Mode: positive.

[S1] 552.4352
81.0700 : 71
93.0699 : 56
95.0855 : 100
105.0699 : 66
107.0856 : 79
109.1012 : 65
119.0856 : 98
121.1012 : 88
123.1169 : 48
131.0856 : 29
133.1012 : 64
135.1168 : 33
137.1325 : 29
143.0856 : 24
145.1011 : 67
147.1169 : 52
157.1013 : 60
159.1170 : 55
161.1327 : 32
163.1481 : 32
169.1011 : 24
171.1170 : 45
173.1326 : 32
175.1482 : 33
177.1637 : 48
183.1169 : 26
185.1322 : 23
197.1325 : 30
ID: Low-mass fragments fit 173.1326 C13H17+, 171.1170 C13H15+, 169.1011 C13H13+, 163.1481 C12H19+, 161.1327 C12H17+, 159.1170 C12H15+, 157.1013 C12H13+, 147.1169 C11H15+, 145.1011 C11H13+, 143.0856 C11H11+, 137.1325 C10H17+, 135.1168 C10H15+, 133.1012 C10H13+, 131.0856 C10H11+, 123.1169 C9H15+, 121.1012 C9H13+, 119.0856 C9H11+, 109.1012 C8H13+, 107.0856 C8H11+, 105.0699 C8H9+, 95.0855 C7H11+, 93.0699 C7H9+, 81.0700 C6H9+. Elutes at 5.8 min.

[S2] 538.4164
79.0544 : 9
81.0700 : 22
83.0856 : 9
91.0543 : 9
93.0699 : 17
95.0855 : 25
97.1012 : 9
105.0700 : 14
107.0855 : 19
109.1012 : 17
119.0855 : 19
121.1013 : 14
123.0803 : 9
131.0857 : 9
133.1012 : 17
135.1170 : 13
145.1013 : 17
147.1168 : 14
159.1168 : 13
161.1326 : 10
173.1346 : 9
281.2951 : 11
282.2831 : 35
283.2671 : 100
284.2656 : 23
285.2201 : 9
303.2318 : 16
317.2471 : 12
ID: Low-mass fragments fit 161.1326 C12H17+, 159.1168 C12H15+, 147.1168 C11H15+, 145.1013 C11H13+, 135.1170 C10H15+, 133.1012 C10H13+, 131.0857 C10H11+, 121.1013 C9H13+, 119.0855 C9H11+, 109.1012 C8H13+, 107.0855 C8H11+, 105.0700 C8H9+, 97.1012 C7H13+, 95.0855 C7H11+, 93.0699 C7H9+, 91.0543 C7H7+, 83.0856 C6H11+, 81.0700 C6H9+, 79.0544 C6H7+. Elutes at 5.8 min.

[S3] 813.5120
79.0544 : 4 "C6H7+"
81.0700 : 6 "C6H9+"
85.0285 : 5 "C4H5O2+"
91.0389 : 4 "C3H7O3+"
91.0542 : 3 "C7H7+"
93.0699 : 6 "C7H9+"
95.0855 : 6 "C7H11+"
97.0284 : 5 "C5H5O2+"
101.0233 : 2 "C4H5O3+"
105.0698 : 4 "C8H9+"
107.0855 : 4 "C8H11+"
109.1012 : 3 "C8H13+"
119.0855 : 3 "C9H11+"
121.1011 : 4 "C9H13+"
127.0389 : 3 "C6H7O3+"
133.1010 : 3 "C10H13+"
135.1168 : 2 "C10H15+"
147.1169 : 3 "C11H15+"
184.0733 : 3 "C9H12O4+•"
243.0837 : 5 "C9H16NaO6+"
313.2724 : 3 "C19H37O3+"
317.2083 : 3 "C18H30NaO3+"
335.2575 : 2
519.2925 : 27
520.2961 : 9
535.2873 : 26
536.2904 : 8
813.5121 : 100 "C45H74NaO11+ (precursor)"
ID: Ion formula probably C45H74NaO11+. A better scan would help confirm this. Estimated probability 0.80. Elutes at 5.8 min.

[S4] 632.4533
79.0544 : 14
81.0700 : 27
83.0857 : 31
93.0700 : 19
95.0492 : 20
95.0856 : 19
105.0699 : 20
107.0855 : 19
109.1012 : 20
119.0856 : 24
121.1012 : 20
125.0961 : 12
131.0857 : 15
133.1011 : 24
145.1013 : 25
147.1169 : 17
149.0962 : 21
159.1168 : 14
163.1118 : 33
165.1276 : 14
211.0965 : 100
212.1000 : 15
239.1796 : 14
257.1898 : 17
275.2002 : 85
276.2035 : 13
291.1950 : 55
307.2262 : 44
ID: Low-mass fragments fit 159.1168 C12H15+, 147.1169 C11H15+, 145.1013 C11H13+, 133.1011 C10H13+, 131.0857 C10H11+, 121.1012 C9H13+, 119.0856 C9H11+, 109.1012 C8H13+, 107.0855 C8H11+, 105.0699 C8H9+, 95.0856 C7H11+, 93.0700 C7H9+, 83.0857 C6H11+, 81.0700 C6H9+, 79.0544 C6H7+. Candidate ion formulas, none certain: C37H62NO7+ (score 0.47, explains 100%). Elutes at 5.8 min.

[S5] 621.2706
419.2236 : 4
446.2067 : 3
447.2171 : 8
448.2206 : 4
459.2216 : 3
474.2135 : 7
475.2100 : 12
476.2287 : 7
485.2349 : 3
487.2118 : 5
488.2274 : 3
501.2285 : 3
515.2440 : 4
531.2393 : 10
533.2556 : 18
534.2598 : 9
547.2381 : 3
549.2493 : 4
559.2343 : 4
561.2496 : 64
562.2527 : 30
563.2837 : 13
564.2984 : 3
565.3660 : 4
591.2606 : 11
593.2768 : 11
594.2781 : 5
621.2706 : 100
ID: Mass differences fit CO to 593.2768, CH2O to 591.2606, C2H4O2 to 561.2496, C6H10O4 to 475.2100. Elutes at 5.8 min.

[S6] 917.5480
503.2452 : 44
504.2530 : 14 "C34H34NO3+"
507.2451 : 12
517.2225 : 87
518.2258 : 28
521.2556 : 18
535.2308 : 34
536.2477 : 15 "C37H32N2O2+•"
547.2443 : 14 "C31H35N2O7+"
551.2269 : 44 "C32H31N4O5+"
552.2477 : 82 "C33H34N3O5+"
553.2378 : 28 "C38H33O4+"
561.2131 : 23 "C33H29N4O5+"
562.2274 : 11 "C31H34N2O8+•"
565.2457 : 45 "C33H33N4O5+"
566.2469 : 18
579.2511 : 37 "C35H35N2O6+"
580.2545 : 17
595.2554 : 29 "C34H35N4O6+"
607.2567 : 29 "C35H35N4O6+"
621.2344 : 36 "C35H33N4O7+"
622.2355 : 20
639.2643 : 100
640.2482 : 44
641.2730 : 14 "C36H39N3O8+•"
885.5539 : 23
899.5280 : 24 "C55H71N4O7+"
900.5378 : 19 "C55H72N4O7+•"
ID: Ion formula probably C55H73N4O8+. A better scan would help confirm this. Estimated probability 0.69. Elutes at 5.8 min.
Structure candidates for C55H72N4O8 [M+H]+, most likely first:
C=CC1=C(C)C2=NC1=CC1=NC(=C(CC)C1=CO)C=C1N=C3C(=C1C)C(=O)OC(O)(C(=O)OC)C3=C1NC(=C2)C(C)C1CCC(=O)OCC=C(C)CCCC(C)CCCC(C)CCCC(C)C (0.28)
none of these (0.72)

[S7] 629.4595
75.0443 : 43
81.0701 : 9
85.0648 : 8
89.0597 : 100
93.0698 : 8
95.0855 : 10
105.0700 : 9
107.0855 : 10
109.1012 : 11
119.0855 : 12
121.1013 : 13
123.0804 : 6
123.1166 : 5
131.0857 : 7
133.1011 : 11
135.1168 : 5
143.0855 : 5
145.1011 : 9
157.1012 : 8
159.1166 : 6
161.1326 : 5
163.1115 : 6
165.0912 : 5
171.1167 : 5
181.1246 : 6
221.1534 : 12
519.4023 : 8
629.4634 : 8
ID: Low-mass fragments fit 171.1167 C13H15+, 159.1166 C12H15+, 157.1012 C12H13+, 145.1011 C11H13+, 135.1168 C10H15+, 133.1011 C10H13+, 131.0857 C10H11+, 123.1166 C9H15+, 121.1013 C9H13+, 119.0855 C9H11+, 109.1012 C8H13+, 107.0855 C8H11+, 105.0700 C8H9+, 95.0855 C7H11+, 93.0698 C7H9+, 89.0597 C4H9O2+, 81.0701 C6H9+, 75.0443 C3H7O2+. Possible markers: 89.0597 (polyethylene glycol unit). Candidate ion formulas, none certain: C35H65O9+ (score 0.24, explains 96%). Elutes at 5.8 min.

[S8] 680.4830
81.0700 : 5 "C6H9+"
95.0857 : 5 "C7H11+"
105.0700 : 3
107.0854 : 3
109.1012 : 6 "C8H13+"
119.0856 : 4 "C9H11+"
121.1012 : 4 "C9H13+"
133.1013 : 3
147.1169 : 3
165.1276 : 6 "C11H17O+"
327.0775 : 12 "C18H16O4P+"
328.0814 : 3
383.1407 : 35 "C22H24O4P+"
384.1440 : 8
439.2031 : 59 "C26H32O4P+"
440.2064 : 20
495.2656 : 100 "C30H40O4P+"
496.2690 : 39
497.2748 : 6
551.3287 : 48 "C34H48O4P+"
551.5026 : 6
552.3323 : 21
553.3454 : 3
607.3909 : 44 "C38H56O4P+"
608.3948 : 23
609.4005 : 4
663.4540 : 27 "C42H64O4P+"
664.4578 : 14 "C42H65O4P+•"
ID: [M+NH4]+ of C42H63O4P, probably Tris(2,4-di-tert-butylphenyl)phosphate, CC(C)(C)c1ccc(OP(=O)(Oc2ccc(C(C)(C)C)cc2C(C)(C)C)Oc2ccc(C(C)(C)C)cc2C(C)(C)C)c(C(C)(C)C)c1. Class: Organic phosphoric acids and derivatives. Estimated probability 0.84. Elutes at 5.8 min.
Structure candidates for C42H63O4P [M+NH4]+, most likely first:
Tris(2,4-di-tert-butylphenyl)phosphate, CC(C)(C)c1ccc(OP(=O)(Oc2ccc(C(C)(C)C)cc2C(C)(C)C)Oc2ccc(C(C)(C)C)cc2C(C)(C)C)c(C(C)(C)C)c1 (0.84)
none of these (0.16)

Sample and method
Organism or sample type: Zea mays with Bacillus subtilis
MS platform: Q-Exactive
Study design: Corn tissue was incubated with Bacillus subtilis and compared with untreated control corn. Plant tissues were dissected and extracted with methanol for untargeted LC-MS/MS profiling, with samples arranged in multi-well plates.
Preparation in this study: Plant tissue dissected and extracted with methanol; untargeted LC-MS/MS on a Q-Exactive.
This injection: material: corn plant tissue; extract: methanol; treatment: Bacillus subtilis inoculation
Project: Corn-Bacillus Interaction V
